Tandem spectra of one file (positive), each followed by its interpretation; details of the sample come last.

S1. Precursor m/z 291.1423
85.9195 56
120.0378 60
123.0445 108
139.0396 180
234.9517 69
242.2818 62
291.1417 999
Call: Ion C11H24NaO7+, likely [M+Na]+ of C11H24O7; structure open. Another ion of the same compound would help confirm this. Retention time: 0.6 min.

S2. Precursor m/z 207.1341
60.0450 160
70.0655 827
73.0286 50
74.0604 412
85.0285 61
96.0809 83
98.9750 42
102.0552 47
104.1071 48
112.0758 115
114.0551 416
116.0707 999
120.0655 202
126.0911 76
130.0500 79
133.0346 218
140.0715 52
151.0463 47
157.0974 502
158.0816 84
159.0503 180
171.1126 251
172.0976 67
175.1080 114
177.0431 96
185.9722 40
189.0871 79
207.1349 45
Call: Precursor loses CH4O to 175.1080, 2 H2O to 171.1126, C3H9NO2 to 116.0707. Ion C8H19N2O4+, likely [M+H]+ of C8H18N2O4; structure open. Likely class: Carboxylic acids and derivatives. Retention time: 0.2 min.
Chance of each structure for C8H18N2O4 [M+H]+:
CC(NCCCC(N)C(=O)O)C(O)O (0.28)
CC(NC(CCCN)C(=O)O)C(O)O (0.06)
not listed (0.66)

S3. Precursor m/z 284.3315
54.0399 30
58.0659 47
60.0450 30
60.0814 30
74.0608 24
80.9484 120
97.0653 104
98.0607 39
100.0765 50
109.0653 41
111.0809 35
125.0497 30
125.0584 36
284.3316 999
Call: Ion formula probably C19H42N+. Retention time: 10.2 min.

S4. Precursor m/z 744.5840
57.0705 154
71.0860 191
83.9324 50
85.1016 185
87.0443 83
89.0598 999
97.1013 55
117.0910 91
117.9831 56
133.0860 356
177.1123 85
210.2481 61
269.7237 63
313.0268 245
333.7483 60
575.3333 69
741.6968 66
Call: [M+NH4]+ of C38H78O12; a weak lead is CCCCCCCCCCCCCCCCOCCOCCOCCOCCOCCOCCOCCOCCOCCOCCOCCO or something close to it. Retention time: 6.9 min.
Chance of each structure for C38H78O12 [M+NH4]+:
CCCCCCCCCCCCCCCCOCCOCCOCCOCCOCCOCCOCCOCCOCCOCCOCCO (0.62)
not listed (0.38)

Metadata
Organism: Homo sapiens
Instrument: Q Exactive
Sample metadata: material: skin swab
Data set: Pharm vs Control Skin study
Tags: Skin, Metabolomics, Drugs
